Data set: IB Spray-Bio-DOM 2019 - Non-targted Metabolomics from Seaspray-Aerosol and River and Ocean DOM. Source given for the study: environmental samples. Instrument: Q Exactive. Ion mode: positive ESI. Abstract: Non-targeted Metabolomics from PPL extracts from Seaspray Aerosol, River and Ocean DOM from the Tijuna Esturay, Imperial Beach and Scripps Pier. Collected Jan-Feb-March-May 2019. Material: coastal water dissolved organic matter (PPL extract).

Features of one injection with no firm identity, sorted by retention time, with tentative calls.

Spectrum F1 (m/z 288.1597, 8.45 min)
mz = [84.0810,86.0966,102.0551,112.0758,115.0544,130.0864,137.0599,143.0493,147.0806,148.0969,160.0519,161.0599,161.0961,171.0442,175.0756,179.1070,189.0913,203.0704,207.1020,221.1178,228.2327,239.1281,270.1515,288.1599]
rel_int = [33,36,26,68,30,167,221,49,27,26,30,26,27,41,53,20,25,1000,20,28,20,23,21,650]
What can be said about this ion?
Tentatively Feruperin, COc1cc(C=CC=CC(=O)N2CCCCC2)ccc1O (C17H21NO3, [M+H]+). Likely class: Phenols.
Possible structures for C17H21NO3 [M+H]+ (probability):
Feruperin, COc1cc(C=CC=CC(=O)N2CCCCC2)ccc1O (0.60)
COc1ccc(C=CC=CC(=O)N2CCCCC2)cc1O (in silico) (0.03)
none of these (0.37)
Peaks:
112.0758 = C6H10NO+
130.0864 = C6H12NO2+
137.0599 = C8H9O2+
143.0493 = C10H7O+
171.0442 = C11H7O2+
175.0756 = C11H11O2+
203.0704 = C12H11O3+ (loss of C5H11N)
288.1599 = precursor

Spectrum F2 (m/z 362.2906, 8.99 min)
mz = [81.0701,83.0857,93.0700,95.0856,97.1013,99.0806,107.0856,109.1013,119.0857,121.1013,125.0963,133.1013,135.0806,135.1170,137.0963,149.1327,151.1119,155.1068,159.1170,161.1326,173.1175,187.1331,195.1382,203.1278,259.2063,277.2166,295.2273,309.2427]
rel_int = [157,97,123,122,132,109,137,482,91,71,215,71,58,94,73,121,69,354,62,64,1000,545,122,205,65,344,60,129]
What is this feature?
Ion C19H40NO5+, likely [M+NH4]+ of C19H36O5; structure open. Likely class: Fatty Acyls.
Peaks:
81.0701 = C6H9+
83.0857 = C6H11+
93.0700 = C7H9+
95.0856 = C7H11+
97.1013 = C7H13+
99.0806 = C6H11O+
107.0856 = C8H11+
109.1013 = C8H13+
119.0857 = C9H11+
121.1013 = C9H13+
125.0963 = C8H13O+
133.1013 = C10H13+
135.0806 = C9H11O+
135.1170 = C10H15+
137.0963 = C9H13O+
149.1327 = C11H17+
151.1119 = C10H15O+
155.1068 = C9H15O2+
159.1170 = C12H15+
161.1326 = C12H17+
173.1175 = C9H17O3+
187.1331 = C10H19O3+
195.1382 = C12H19O2+
203.1278 = C10H19O4+
259.2063 = C18H27O+
277.2166 = C18H29O2+ (loss of CH11NO3)
295.2273 = C18H31O3+ (loss of CH9NO2)
309.2427 = C19H33O3+ (loss of 2 H2O + NH3)

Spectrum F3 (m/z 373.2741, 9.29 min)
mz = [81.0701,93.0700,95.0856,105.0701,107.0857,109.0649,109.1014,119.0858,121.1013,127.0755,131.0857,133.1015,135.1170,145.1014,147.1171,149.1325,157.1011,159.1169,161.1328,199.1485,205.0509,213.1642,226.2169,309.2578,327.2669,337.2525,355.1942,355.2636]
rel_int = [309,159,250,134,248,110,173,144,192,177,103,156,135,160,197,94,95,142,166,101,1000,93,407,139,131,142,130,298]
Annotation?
Composition C24H37O3+; not identified further.
Peaks:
81.0701 = C6H9+
93.0700 = C7H9+
95.0856 = C7H11+
105.0701 = C8H9+
107.0857 = C8H11+
109.0649 = C7H9O+
109.1014 = C8H13+
119.0858 = C9H11+
121.1013 = C9H13+
127.0755 = C7H11O2+
131.0857 = C10H11+
133.1015 = C10H13+
135.1170 = C10H15+
145.1014 = C11H13+
147.1171 = C11H15+
149.1325 = C11H17+
157.1011 = C12H13+
159.1169 = C12H15+
161.1328 = C12H17+
199.1485 = C15H19+
213.1642 = C16H21+
309.2578 = C23H33+ (loss of CH2O2 + H2O)
337.2525 = C24H33O+ (loss of 2 H2O)
355.2636 = C24H35O2+ (loss of H2O)
